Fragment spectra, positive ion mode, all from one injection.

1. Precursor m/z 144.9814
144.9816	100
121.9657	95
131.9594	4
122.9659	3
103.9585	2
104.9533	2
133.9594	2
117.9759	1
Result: Likely inorganic or metal-containing ion. It comes off at 7.3 min.

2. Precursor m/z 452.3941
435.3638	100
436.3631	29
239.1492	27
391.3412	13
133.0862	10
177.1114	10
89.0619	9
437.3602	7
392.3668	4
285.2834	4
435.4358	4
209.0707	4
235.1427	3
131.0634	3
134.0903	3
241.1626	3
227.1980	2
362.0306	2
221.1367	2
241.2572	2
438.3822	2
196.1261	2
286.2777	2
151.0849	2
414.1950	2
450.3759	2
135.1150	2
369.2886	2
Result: Ion formula probably C24H54NO6+. Another ion of the same compound would help confirm this. It comes off at 7.4 min.
Peaks: 239.1492: C10H23O6+ | 391.3412: C22H47O5+ loss of C2H7NO | 435.3638: C24H51O6+ loss of NH3 | 436.3631: C23H50NO6+ loss of CH4

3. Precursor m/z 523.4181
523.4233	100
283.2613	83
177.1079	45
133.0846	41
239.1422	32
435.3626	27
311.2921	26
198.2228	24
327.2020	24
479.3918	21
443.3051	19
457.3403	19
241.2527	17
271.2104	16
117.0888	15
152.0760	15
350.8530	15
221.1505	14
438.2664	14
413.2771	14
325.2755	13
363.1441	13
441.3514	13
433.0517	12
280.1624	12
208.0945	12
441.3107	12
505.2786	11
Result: Ion formula probably C28H59O8+. It comes off at 7.4 min.

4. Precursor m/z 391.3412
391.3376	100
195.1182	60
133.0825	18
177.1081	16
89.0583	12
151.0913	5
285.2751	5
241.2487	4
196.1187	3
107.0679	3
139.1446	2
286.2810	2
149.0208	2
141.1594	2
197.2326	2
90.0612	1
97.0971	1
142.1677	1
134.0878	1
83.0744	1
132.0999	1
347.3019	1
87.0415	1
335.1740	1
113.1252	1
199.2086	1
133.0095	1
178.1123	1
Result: Composition C22H47O5+; not identified further. This scan alone may not settle the call. It comes off at 7.4 min.

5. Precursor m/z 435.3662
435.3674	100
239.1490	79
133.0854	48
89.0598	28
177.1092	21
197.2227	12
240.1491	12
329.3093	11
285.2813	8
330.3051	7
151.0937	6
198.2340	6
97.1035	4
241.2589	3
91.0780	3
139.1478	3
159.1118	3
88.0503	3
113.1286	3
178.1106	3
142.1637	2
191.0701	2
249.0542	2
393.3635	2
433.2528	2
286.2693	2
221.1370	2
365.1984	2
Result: C24H51O6+; most likely C24H50O6 as [M+H]+. No structure assigned. This scan alone may not settle the call. It comes off at 7.4 min.
Peaks: 239.1490: C10H23O6+ loss of C14H28 | 435.3674: C24H51O6+ precursor
Possible structures for C24H50O6 [M+H]+ (probability): CCCCCCCCCCCCCCOCCOCCOCCOCCOCCO: 0.31 | CCCCCCCCOCCOCCOCCOCCOCCOCCCCCC: 0.13 | CCCCCCCOCCOCCOCCOCCOCCOCCCCCCC: 0.04 | something else: 0.52

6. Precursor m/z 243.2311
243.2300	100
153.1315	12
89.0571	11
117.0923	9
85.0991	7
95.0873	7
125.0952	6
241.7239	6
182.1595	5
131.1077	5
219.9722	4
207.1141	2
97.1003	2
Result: Ion formula probably C15H31O2+. It comes off at 7.3 min.

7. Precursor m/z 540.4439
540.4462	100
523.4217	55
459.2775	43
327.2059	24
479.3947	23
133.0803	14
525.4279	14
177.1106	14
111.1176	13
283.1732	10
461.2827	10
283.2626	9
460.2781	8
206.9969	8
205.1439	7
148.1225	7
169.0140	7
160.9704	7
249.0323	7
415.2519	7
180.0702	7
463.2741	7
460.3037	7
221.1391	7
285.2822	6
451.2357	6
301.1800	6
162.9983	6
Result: Ion formula probably C28H62NO8+. This scan alone may not settle the call. It comes off at 7.4 min.

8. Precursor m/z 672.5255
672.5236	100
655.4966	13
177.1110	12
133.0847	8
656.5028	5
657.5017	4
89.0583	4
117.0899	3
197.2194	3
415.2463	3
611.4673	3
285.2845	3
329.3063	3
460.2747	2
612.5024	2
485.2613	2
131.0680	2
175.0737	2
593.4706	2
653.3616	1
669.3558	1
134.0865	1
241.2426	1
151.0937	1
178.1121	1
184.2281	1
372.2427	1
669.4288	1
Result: Ion formula probably C34H74NO11+. Class: Organooxygen compounds. It comes off at 7.3 min.
Peaks: 89.0583: C4H9O2+ | 117.0899: C6H13O2+ | 133.0847: C6H13O3+ | 175.0737: C11H11O2+ | 177.1110: C8H17O4+ | 329.3063: C20H41O3+ | 460.2747: C19H42NO11+ | 611.4673: C32H67O10+ loss of C2H7NO | 655.4966: C34H71O11+ loss of NH3 | 672.5236: C34H74NO11+ precursor
Possible structures for C34H70O11 [M+NH4]+ (probability): CCCCCCCCCCCCCCOCCOCCOCCOCCOCCOCCOCCOCCOCCOCCO: 0.20 | something else: 0.80

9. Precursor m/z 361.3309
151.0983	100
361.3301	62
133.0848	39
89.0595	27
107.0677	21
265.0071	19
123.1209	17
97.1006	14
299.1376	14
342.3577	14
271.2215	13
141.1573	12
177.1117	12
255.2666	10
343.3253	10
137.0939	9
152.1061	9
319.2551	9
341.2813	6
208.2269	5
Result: C21H45O4+; most likely C21H44O4 as [M+H]+. No structure assigned. Some main peaks are unassigned, so the spectrum may be mixed. It comes off at 7.3 min.

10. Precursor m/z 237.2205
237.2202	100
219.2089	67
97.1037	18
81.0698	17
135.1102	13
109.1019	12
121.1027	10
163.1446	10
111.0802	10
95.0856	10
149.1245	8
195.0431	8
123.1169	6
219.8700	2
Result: C16H29O+; most likely C16H28O as [M+H]+. No structure assigned. It comes off at 7.2 min.
Peaks: 81.0698: C6H9+ loss of C10H20O | 95.0856: C7H11+ loss of C9H18O | 109.1019: C8H13+ loss of C8H16O | 111.0802: C7H11O+ loss of C9H18 | 123.1169: C9H15+ loss of C7H14O | 219.2089: C16H27+ loss of H2O | 237.2202: C16H29O+ precursor

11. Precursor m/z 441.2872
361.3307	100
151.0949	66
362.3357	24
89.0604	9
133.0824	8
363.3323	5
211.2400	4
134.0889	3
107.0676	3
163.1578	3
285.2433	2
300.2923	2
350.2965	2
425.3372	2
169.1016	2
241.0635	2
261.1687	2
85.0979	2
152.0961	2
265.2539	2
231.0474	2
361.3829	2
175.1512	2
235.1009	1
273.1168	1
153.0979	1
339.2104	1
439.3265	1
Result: [M+H]+ of C21H44O7S; a weak lead is 2-[2-(2-pentadecoxyethoxy)ethoxy]ethyl hydrogen sulfate, CCCCCCCCCCCCCCCOCCOCCOCCOS(=O)(=O)O or something close to it. Class: Organic sulfuric acids and derivatives. It comes off at 7.3 min.
Peaks: 89.0604: C4H9O2+ | 151.0949: C6H15O4+ | 361.3307: C21H45O4+ loss of SO3
Possible structures for C21H44O7S [M+H]+ (probability): 2-[2-(2-pentadecoxyethoxy)ethoxy]ethyl hydrogen sulfate, CCCCCCCCCCCCCCCOCCOCCOCCOS(=O)(=O)O: 0.62 | something else: 0.38

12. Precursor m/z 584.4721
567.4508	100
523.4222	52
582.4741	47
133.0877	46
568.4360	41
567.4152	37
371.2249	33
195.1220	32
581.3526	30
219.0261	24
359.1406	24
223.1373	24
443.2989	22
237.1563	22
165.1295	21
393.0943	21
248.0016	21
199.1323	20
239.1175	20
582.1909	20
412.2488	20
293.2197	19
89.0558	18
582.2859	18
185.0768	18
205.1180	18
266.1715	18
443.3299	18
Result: Ion formula probably C30H66NO9+. It comes off at 7.4 min.

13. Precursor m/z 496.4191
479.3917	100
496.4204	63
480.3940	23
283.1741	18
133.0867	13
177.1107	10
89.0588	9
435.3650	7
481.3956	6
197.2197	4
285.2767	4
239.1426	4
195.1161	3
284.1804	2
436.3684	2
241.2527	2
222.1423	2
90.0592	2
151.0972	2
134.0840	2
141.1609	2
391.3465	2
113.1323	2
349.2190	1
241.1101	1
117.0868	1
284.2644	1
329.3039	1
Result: [M+NH4]+ of C26H54O7; a weak lead is 3,6,9,12,15,18-Hexaoxadotriacontan-1-ol, CCCCCCCCCCCCCCOCCOCCOCCOCCOCCOCCO or something close to it. Class: Organooxygen compounds. It comes off at 7.4 min.
Peaks: 283.1741: C12H27O7+ | 435.3650: C24H51O6+ loss of C2H7NO | 479.3917: C26H55O7+ loss of NH3 | 496.4204: C26H58NO7+ precursor
Possible structures for C26H54O7 [M+NH4]+ (probability): 3,6,9,12,15,18-Hexaoxadotriacontan-1-ol, CCCCCCCCCCCCCCOCCOCCOCCOCCOCCOCCO: 0.66 | something else: 0.34

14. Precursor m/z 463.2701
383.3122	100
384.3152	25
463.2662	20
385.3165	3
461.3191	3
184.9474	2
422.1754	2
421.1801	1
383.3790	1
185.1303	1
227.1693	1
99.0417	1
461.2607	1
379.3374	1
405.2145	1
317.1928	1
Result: [M+Na]+ of C21H44O7S; probably 2-[2-(2-pentadecoxyethoxy)ethoxy]ethyl hydrogen sulfate, CCCCCCCCCCCCCCCOCCOCCOCCOS(=O)(=O)O or a near isomer. It comes off at 7.2 min.
Peaks: 383.3122: C21H44NaO4+ loss of SO3 | 463.2662: C21H44NaO7S+ precursor
Possible structures for C21H44O7S [M+Na]+ (probability): 2-[2-(2-pentadecoxyethoxy)ethoxy]ethyl hydrogen sulfate, CCCCCCCCCCCCCCCOCCOCCOCCOS(=O)(=O)O: 0.70 | something else: 0.30

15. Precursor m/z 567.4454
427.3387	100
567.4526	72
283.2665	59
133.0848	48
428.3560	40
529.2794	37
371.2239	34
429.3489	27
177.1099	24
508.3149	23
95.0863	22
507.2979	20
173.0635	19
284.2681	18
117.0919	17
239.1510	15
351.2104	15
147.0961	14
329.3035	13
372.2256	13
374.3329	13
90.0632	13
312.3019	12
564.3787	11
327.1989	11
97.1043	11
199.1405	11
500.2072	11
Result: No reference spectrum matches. No formula scored well. Fragments with one fitting formula: 117.0919 C6H13O2+, 95.0863 C7H11+. It comes off at 7.4 min.

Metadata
Sample origin: Homo sapiens
Instrument: maXis
Study design: Skin swabs from the faces of 6 volunteers were profiled by MS/MS before and during daily use of a facial cleanser. Samples came from several face locations at a washout baseline and at several times after first use and after 2 weeks of use. The design tests how the cleanser changes the skin chemistry over time.
Preparation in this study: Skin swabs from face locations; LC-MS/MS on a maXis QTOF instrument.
Material: facial skin swab
Treatment: Colgate facial cleanser
Time: day 14, 84 hours after use
Study: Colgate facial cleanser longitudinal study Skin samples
